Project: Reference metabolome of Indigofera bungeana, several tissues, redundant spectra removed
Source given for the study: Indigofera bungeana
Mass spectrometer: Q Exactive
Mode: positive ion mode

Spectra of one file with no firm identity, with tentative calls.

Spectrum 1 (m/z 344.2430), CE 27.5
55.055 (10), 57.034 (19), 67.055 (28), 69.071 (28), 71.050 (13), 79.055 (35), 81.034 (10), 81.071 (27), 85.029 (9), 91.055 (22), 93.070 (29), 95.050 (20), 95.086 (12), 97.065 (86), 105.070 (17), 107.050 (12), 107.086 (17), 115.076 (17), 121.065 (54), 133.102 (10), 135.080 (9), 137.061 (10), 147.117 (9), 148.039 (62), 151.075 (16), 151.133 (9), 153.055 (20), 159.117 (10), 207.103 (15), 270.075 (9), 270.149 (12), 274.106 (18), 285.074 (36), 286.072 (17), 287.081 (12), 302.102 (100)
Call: The ion is C18H34NO5+.
Assigned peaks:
55.055 C4H7+
57.034 C3H5O+
67.055 C5H7+
69.071 C5H9+
71.050 C4H7O+
79.055 C6H7+
81.034 C5H5O+
81.071 C6H9+
85.029 C4H5O2+
91.055 C7H7+
93.070 C7H9+
95.050 C6H7O+
95.086 C7H11+
97.065 C6H9O+
105.070 C8H9+
107.050 C7H7O+
107.086 C8H11+
115.076 C6H11O2+
121.065 C8H9O+
133.102 C10H13+
135.080 C9H11O+
147.117 C11H15+
151.075 C9H11O2+
153.055 C8H9O3+
159.117 C12H15+

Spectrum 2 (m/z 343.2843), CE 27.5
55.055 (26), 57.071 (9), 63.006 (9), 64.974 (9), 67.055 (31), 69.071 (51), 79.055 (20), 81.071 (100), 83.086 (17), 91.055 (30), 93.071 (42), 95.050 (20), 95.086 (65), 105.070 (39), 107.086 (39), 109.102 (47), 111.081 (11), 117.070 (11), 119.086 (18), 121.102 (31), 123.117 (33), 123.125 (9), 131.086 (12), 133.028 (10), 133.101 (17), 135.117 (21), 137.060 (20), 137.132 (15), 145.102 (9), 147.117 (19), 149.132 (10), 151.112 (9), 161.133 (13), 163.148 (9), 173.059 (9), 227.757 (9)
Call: C20H39O4+; most likely C20H38O4 as [M+H]+. No structure assigned.
Assigned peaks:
55.055 C4H7+
57.071 C4H9+
67.055 C5H7+
69.071 C5H9+
79.055 C6H7+
81.071 C6H9+
83.086 C6H11+
91.055 C7H7+
93.071 C7H9+
95.050 C6H7O+
95.086 C7H11+
105.070 C8H9+
107.086 C8H11+
109.102 C8H13+
111.081 C7H11O+
117.070 C9H9+
119.086 C9H11+
121.102 C9H13+
123.117 C9H15+
131.086 C10H11+
133.101 C10H13+
135.117 C10H15+
137.060 C8H9O2+
137.132 C10H17+
145.102 C11H13+
147.117 C11H15+
149.132 C11H17+
151.112 C10H15O+
161.133 C12H17+
163.148 C12H19+

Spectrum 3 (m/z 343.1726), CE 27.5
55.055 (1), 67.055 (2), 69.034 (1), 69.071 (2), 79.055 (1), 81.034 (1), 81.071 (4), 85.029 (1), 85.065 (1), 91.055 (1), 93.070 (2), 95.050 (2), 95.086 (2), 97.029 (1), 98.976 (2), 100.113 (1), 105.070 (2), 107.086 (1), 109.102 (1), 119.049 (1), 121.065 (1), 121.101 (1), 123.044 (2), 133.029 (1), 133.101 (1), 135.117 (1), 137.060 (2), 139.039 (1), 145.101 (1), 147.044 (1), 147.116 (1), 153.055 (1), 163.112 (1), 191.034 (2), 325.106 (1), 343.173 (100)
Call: Low-mass fragments fit 163.112 C11H15O+, 145.101 C11H13+, 139.039 C7H7O3+, 135.117 C10H15+, 133.101 C10H13+, 123.044 C7H7O2+, 121.101 C9H13+, 121.065 C8H9O+, 109.102 C8H13+, 107.086 C8H11+, 105.070 C8H9+, 100.113 C6H14N+, 97.029 C5H5O2+, 95.086 C7H11+, 93.070 C7H9+, 85.065 C5H9O+, 81.034 C5H5O+, 79.055 C6H7+.

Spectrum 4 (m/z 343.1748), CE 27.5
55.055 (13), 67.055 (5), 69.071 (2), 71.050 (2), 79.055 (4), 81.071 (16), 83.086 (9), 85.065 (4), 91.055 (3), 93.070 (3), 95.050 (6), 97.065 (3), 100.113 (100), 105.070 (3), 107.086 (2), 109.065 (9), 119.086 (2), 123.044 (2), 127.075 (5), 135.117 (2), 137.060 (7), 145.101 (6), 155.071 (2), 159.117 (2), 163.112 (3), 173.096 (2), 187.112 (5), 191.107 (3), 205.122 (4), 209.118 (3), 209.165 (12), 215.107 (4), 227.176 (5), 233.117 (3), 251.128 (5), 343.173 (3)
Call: C17H27O7+; most likely C17H26O7 as [M+H]+. No structure assigned.

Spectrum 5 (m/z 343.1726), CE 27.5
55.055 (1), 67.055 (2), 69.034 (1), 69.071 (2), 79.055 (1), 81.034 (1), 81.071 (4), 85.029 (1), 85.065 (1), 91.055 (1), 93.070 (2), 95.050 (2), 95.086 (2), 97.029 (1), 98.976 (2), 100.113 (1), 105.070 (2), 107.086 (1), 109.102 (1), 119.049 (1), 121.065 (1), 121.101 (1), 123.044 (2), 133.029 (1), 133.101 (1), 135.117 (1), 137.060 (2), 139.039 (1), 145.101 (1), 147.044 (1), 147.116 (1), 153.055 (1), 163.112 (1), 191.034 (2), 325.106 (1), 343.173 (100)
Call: Low-mass fragments fit 163.112 C11H15O+, 145.101 C11H13+, 139.039 C7H7O3+, 135.117 C10H15+, 133.101 C10H13+, 123.044 C7H7O2+, 121.101 C9H13+, 121.065 C8H9O+, 109.102 C8H13+, 107.086 C8H11+, 105.070 C8H9+, 100.113 C6H14N+, 97.029 C5H5O2+, 95.086 C7H11+, 93.070 C7H9+, 85.065 C5H9O+, 81.034 C5H5O+, 79.055 C6H7+.

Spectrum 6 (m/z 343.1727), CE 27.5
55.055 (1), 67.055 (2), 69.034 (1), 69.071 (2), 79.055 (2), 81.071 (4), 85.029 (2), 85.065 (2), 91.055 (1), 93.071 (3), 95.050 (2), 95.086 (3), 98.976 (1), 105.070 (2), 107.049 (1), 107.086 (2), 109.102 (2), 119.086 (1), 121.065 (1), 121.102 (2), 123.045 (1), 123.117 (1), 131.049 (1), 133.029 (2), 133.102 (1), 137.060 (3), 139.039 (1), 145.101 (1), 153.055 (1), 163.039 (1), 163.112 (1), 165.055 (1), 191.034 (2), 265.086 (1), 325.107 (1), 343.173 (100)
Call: Low-mass fragments fit 163.112 C11H15O+, 145.101 C11H13+, 139.039 C7H7O3+, 137.060 C8H9O2+, 133.102 C10H13+, 123.117 C9H15+, 121.102 C9H13+, 121.065 C8H9O+, 119.086 C9H11+, 109.102 C8H13+, 107.086 C8H11+, 107.049 C7H7O+, 105.070 C8H9+, 95.086 C7H11+, 95.050 C6H7O+, 91.055 C7H7+, 85.065 C5H9O+, 79.055 C6H7+. Commonly read as 91.055 (benzyl or tropylium), though other structures fit.

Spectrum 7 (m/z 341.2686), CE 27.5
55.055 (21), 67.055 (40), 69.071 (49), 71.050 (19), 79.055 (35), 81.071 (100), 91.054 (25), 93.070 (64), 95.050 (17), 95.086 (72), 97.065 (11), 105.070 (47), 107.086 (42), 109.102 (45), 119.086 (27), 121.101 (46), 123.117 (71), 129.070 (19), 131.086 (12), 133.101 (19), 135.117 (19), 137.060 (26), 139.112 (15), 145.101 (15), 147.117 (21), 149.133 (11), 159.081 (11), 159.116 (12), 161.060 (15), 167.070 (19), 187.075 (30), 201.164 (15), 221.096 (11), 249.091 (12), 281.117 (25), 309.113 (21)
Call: C20H37O4+; most likely C20H36O4 as [M+H]+. No structure assigned.
Assigned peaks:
55.055 C4H7+
67.055 C5H7+
69.071 C5H9+
71.050 C4H7O+
79.055 C6H7+
81.071 C6H9+
91.054 C7H7+
93.070 C7H9+
95.050 C6H7O+
95.086 C7H11+
97.065 C6H9O+
105.070 C8H9+
107.086 C8H11+
109.102 C8H13+
119.086 C9H11+
121.101 C9H13+
123.117 C9H15+
129.070 C10H9+
131.086 C10H11+
133.101 C10H13+
135.117 C10H15+
137.060 C8H9O2+
139.112 C9H15O+
145.101 C11H13+
147.117 C11H15+
149.133 C11H17+
159.081 C11H11O+
159.116 C12H15+
167.070 C9H11O3+

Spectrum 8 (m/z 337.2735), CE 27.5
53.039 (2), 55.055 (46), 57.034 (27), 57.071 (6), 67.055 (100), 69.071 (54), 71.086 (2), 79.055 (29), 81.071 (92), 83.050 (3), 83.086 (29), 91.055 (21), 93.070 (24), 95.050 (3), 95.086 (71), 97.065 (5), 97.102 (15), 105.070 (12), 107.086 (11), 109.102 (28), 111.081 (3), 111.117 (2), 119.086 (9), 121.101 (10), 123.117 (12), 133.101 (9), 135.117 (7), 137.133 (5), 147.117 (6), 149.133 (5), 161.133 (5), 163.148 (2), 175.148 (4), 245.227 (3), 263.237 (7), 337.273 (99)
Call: Probably MG 18:2, C21H38O4, as [M+H-H2O]+.
Assigned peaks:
55.055 C4H7+
57.034 C3H5O+
57.071 C4H9+
67.055 C5H7+
69.071 C5H9+
79.055 C6H7+
81.071 C6H9+
83.086 C6H11+
91.055 C7H7+
93.070 C7H9+
95.086 C7H11+
97.065 C6H9O+
97.102 C7H13+
105.070 C8H9+
107.086 C8H11+
109.102 C8H13+
119.086 C9H11+
121.101 C9H13+
123.117 C9H15+
133.101 C10H13+
135.117 C10H15+
137.133 C10H17+
147.117 C11H15+
149.133 C11H17+
161.133 C12H17+
175.148 C13H19+
263.237 C18H31O+ loss of C3H6O2
337.273 precursor

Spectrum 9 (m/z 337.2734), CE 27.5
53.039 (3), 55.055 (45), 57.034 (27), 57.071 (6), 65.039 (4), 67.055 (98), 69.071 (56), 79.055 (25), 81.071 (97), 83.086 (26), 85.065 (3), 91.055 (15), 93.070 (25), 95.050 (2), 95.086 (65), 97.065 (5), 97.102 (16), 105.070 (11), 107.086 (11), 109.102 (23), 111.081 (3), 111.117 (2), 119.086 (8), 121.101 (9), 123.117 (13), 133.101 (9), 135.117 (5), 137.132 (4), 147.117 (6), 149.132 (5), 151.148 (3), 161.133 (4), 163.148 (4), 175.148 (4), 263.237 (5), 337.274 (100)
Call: Probably MG 18:2, C21H38O4, as [M+H-H2O]+.
Assigned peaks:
55.055 C4H7+
57.034 C3H5O+
57.071 C4H9+
67.055 C5H7+
69.071 C5H9+
79.055 C6H7+
81.071 C6H9+
83.086 C6H11+
91.055 C7H7+
93.070 C7H9+
95.086 C7H11+
97.065 C6H9O+
97.102 C7H13+
105.070 C8H9+
107.086 C8H11+
109.102 C8H13+
119.086 C9H11+
121.101 C9H13+
123.117 C9H15+
133.101 C10H13+
135.117 C10H15+
137.132 C10H17+
147.117 C11H15+
149.132 C11H17+
163.148 C12H19+
263.237 C18H31O+ loss of C3H6O2
337.274 precursor

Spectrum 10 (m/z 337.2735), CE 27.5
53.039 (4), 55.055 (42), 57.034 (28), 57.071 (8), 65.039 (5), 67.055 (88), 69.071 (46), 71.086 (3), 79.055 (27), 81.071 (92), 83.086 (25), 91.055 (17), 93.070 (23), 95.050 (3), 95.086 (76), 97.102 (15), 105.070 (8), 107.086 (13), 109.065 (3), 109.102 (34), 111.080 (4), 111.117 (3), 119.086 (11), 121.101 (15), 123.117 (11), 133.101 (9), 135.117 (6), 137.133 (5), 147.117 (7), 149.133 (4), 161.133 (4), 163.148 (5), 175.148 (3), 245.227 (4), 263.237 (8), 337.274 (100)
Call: Probably MG 18:2, C21H38O4, as [M+H-H2O]+.
Assigned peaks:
53.039 C4H5+
55.055 C4H7+
57.034 C3H5O+
57.071 C4H9+
65.039 C5H5+
67.055 C5H7+
69.071 C5H9+
79.055 C6H7+
81.071 C6H9+
83.086 C6H11+
91.055 C7H7+
93.070 C7H9+
95.086 C7H11+
97.102 C7H13+
105.070 C8H9+
107.086 C8H11+
109.102 C8H13+
111.080 C7H11O+
119.086 C9H11+
121.101 C9H13+
123.117 C9H15+
133.101 C10H13+
135.117 C10H15+
137.133 C10H17+
147.117 C11H15+
149.133 C11H17+
161.133 C12H17+
163.148 C12H19+
263.237 C18H31O+ loss of C3H6O2
337.274 precursor

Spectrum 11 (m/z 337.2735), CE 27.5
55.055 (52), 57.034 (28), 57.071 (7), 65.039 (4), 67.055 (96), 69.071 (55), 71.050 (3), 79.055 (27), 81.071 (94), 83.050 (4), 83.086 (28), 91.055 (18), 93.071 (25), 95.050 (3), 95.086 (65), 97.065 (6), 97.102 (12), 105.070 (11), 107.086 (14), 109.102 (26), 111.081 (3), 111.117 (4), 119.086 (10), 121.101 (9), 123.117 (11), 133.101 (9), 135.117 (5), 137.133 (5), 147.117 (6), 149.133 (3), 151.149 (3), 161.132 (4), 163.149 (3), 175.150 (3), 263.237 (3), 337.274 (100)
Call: Probably MG 18:2, C21H38O4, as [M+H-H2O]+.
Assigned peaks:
55.055 C4H7+
57.034 C3H5O+
57.071 C4H9+
67.055 C5H7+
69.071 C5H9+
79.055 C6H7+
81.071 C6H9+
83.050 C5H7O+
83.086 C6H11+
91.055 C7H7+
93.071 C7H9+
95.086 C7H11+
97.065 C6H9O+
97.102 C7H13+
105.070 C8H9+
107.086 C8H11+
109.102 C8H13+
111.117 C8H15+
119.086 C9H11+
121.101 C9H13+
123.117 C9H15+
133.101 C10H13+
135.117 C10H15+
137.133 C10H17+
147.117 C11H15+
161.132 C12H17+
337.274 precursor

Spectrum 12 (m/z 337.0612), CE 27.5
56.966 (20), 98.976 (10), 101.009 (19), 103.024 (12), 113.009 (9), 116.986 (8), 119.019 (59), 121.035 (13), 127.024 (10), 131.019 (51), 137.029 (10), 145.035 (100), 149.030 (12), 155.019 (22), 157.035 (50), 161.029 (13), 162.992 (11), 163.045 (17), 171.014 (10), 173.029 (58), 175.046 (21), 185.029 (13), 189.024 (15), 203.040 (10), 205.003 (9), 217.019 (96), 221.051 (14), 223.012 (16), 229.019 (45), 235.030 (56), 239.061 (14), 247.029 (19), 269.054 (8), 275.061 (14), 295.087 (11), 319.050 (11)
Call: Neutral losses: H2O to 319.050, C6H8O6 to 161.029.

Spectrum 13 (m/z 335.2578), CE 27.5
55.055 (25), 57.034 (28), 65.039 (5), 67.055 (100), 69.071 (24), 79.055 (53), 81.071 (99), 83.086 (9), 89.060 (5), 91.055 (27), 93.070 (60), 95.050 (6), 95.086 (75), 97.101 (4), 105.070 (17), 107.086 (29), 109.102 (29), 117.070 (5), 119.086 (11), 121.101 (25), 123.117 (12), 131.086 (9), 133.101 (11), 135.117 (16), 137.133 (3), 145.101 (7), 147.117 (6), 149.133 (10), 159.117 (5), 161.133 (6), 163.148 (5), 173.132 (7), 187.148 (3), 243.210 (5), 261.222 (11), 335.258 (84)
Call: A weak lead: MG 18:3, C21H36O4, [M+H-H2O]+.
Assigned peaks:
55.055 C4H7+
57.034 C3H5O+
65.039 C5H5+
67.055 C5H7+
69.071 C5H9+
79.055 C6H7+
81.071 C6H9+
83.086 C6H11+
91.055 C7H7+
93.070 C7H9+
95.050 C6H7O+
95.086 C7H11+
105.070 C8H9+
107.086 C8H11+
109.102 C8H13+
117.070 C9H9+
119.086 C9H11+
121.101 C9H13+
123.117 C9H15+
131.086 C10H11+
133.101 C10H13+
135.117 C10H15+
145.101 C11H13+
147.117 C11H15+
149.133 C11H17+
159.117 C12H15+
161.133 C12H17+
163.148 C12H19+
173.132 C13H17+
243.210 C18H27+ loss of C3H8O3
261.222 C18H29O+ loss of C3H6O2
335.258 precursor

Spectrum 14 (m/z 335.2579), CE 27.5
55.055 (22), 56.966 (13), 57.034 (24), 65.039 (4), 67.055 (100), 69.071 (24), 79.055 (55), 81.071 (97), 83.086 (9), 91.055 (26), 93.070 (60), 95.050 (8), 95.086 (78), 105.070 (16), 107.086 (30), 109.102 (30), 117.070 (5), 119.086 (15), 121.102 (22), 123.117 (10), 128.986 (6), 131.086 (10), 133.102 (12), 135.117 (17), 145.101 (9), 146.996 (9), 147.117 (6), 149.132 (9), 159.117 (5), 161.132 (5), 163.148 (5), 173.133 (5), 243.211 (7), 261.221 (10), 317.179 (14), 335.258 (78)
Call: A weak lead: MG 18:3, C21H36O4, [M+H-H2O]+.
Assigned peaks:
55.055 C4H7+
57.034 C3H5O+
65.039 C5H5+
67.055 C5H7+
69.071 C5H9+
79.055 C6H7+
81.071 C6H9+
83.086 C6H11+
91.055 C7H7+
93.070 C7H9+
95.050 C6H7O+
95.086 C7H11+
105.070 C8H9+
107.086 C8H11+
109.102 C8H13+
117.070 C9H9+
119.086 C9H11+
121.102 C9H13+
123.117 C9H15+
131.086 C10H11+
133.102 C10H13+
135.117 C10H15+
145.101 C11H13+
147.117 C11H15+
149.132 C11H17+
159.117 C12H15+
161.132 C12H17+
163.148 C12H19+
173.133 C13H17+
243.211 C18H27+ loss of C3H8O3
261.221 C18H29O+ loss of C3H6O2
335.258 precursor

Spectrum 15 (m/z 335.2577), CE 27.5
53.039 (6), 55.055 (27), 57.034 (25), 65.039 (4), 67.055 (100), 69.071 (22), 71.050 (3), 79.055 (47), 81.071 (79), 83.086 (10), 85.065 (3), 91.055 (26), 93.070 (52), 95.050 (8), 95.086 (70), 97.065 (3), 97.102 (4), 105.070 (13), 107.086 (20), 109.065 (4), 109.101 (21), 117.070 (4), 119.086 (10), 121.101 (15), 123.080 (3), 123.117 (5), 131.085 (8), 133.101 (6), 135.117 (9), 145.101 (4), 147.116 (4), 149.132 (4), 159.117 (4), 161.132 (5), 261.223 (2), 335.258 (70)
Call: A weak lead: MG 18:3, C21H36O4, [M+H-H2O]+.
Assigned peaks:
53.039 C4H5+
55.055 C4H7+
57.034 C3H5O+
67.055 C5H7+
69.071 C5H9+
79.055 C6H7+
81.071 C6H9+
83.086 C6H11+
91.055 C7H7+
93.070 C7H9+
95.050 C6H7O+
95.086 C7H11+
105.070 C8H9+
107.086 C8H11+
109.101 C8H13+
117.070 C9H9+
119.086 C9H11+
121.101 C9H13+
123.117 C9H15+
131.085 C10H11+
133.101 C10H13+
135.117 C10H15+
145.101 C11H13+
149.132 C11H17+
159.117 C12H15+
161.132 C12H17+
335.258 precursor

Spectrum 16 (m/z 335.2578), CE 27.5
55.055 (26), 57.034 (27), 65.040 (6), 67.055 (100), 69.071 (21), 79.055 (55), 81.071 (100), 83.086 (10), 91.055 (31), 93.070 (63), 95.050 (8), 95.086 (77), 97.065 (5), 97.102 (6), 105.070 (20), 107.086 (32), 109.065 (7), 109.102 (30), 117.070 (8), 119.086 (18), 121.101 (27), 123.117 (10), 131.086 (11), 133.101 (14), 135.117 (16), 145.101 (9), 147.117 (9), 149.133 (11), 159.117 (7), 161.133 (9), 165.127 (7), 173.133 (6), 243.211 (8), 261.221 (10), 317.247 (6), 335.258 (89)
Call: A weak lead: MG 18:3, C21H36O4, [M+H-H2O]+.
Assigned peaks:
55.055 C4H7+
57.034 C3H5O+
65.040 C5H5+
67.055 C5H7+
69.071 C5H9+
79.055 C6H7+
81.071 C6H9+
83.086 C6H11+
91.055 C7H7+
93.070 C7H9+
95.050 C6H7O+
95.086 C7H11+
97.065 C6H9O+
97.102 C7H13+
105.070 C8H9+
107.086 C8H11+
109.065 C7H9O+
109.102 C8H13+
117.070 C9H9+
119.086 C9H11+
121.101 C9H13+
123.117 C9H15+
131.086 C10H11+
133.101 C10H13+
135.117 C10H15+
145.101 C11H13+
147.117 C11H15+
149.133 C11H17+
159.117 C12H15+
161.133 C12H17+
165.127 C11H17O+
173.133 C13H17+
243.211 C18H27+ loss of C3H8O3
261.221 C18H29O+ loss of C3H6O2
317.247 C21H33O2+ loss of H2O
335.258 precursor
